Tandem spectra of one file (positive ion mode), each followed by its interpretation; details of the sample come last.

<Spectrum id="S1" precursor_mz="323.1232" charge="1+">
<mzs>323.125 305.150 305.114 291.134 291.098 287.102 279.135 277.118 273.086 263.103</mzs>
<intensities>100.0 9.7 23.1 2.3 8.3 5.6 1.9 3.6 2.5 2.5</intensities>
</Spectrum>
Precursor loses 2 H2O to 287.102, CH2O2 to 277.118. Formula: undetermined. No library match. Retention 2.4 min.

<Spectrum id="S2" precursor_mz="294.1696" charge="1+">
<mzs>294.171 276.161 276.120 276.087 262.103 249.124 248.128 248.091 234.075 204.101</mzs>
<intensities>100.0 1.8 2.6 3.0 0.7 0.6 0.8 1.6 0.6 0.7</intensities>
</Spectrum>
Reads as metal adduct ion. A better scan would help confirm this. Retention 2.4 min.

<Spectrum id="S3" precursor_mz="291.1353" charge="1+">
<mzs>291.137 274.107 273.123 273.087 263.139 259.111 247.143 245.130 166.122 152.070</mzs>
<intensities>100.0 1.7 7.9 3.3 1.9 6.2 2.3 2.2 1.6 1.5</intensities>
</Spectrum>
Precursor loses CO to 263.139, CH2O2 to 245.130. By mass alone: 166.122 C10H16NO+, 152.070 C8H10NO2+. Formula: undetermined. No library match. Retention 2.4 min.

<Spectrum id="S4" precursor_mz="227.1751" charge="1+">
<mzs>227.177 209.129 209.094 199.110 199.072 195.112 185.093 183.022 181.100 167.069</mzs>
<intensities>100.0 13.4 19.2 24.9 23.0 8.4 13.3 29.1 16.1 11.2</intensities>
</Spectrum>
Ion formula probably C12H23N2O2+. A better scan would help confirm this. Retention 2.5 min.

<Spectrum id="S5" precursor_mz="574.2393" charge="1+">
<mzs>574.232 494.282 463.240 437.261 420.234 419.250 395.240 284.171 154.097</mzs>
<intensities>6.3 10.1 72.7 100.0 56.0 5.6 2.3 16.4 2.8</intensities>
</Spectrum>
Ion formula probably C21H36N9O8S+. Retention 2.5 min.
Assigned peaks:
- 494.282 C21H36N9O5+ (SO3 lost)
- 463.240 C20H31N8O5+
- 437.261 C19H33N8O4+
- 284.171 C12H22N5O3+

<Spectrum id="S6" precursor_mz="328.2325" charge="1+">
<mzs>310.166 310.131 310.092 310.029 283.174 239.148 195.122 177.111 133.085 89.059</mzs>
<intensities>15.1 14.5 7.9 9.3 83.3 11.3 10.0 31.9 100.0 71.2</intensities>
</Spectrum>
Ion formula probably C14H34NO7+. Retention 2.6 min.
Chance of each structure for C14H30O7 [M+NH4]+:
- CCOCCOCCOCCOCCOCCOCCO 15%
- CCC(O)COCCOCCOCCOCCOCCO 4%
- not listed 81%
Assigned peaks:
- 283.174 C12H27O7+ (C2H7N lost)
- 239.148 C10H23O6+ (C4H11NO lost)
- 195.122 C8H19O5+
- 177.111 C8H17O4+
- 133.085 C6H13O3+
- 89.059 C4H9O2+

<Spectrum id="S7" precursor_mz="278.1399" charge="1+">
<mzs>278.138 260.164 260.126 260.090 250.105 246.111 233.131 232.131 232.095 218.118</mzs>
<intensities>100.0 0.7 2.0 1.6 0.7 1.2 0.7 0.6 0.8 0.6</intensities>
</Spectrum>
Ion formula probably C15H20NO4+. Retention 2.6 min.
Assigned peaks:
- 278.138 C15H20NO4+ (precursor)
- 260.126 C15H18NO3+ (H2O lost)
- 246.111 C14H16NO3+ (CH4O lost)
- 232.095 C13H14NO3+ (C2H6O lost)
- 218.118 C13H16NO2+ (C2H4O2 lost)

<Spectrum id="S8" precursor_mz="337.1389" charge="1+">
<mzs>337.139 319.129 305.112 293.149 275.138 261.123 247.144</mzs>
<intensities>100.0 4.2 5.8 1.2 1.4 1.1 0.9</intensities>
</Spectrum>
Ion formula probably C16H21N2O6+. A better scan would help confirm this. Retention 2.7 min.
Assigned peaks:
- 337.139 C16H21N2O6+ (precursor)
- 319.129 C16H19N2O5+ (H2O lost)
- 305.112 C15H17N2O5+ (CH4O lost)
- 293.149 C15H21N2O4+ (CO2 lost)
- 275.138 C15H19N2O3+ (CH2O3 lost)
- 261.123 C14H17N2O3+ (C2H4O3 lost)
- 247.144 C14H19N2O2+ (C2H2O4 lost)

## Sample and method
MS platform: Q Exactive
Study design: Deep (>500 m) Pacific Ocean seawater samples from several sites were analysed for refractory dissolved organic matter by untargeted mass spectrometry. The design is descriptive across sampling sites, with blanks and standards as controls.
Run type: standard
Title: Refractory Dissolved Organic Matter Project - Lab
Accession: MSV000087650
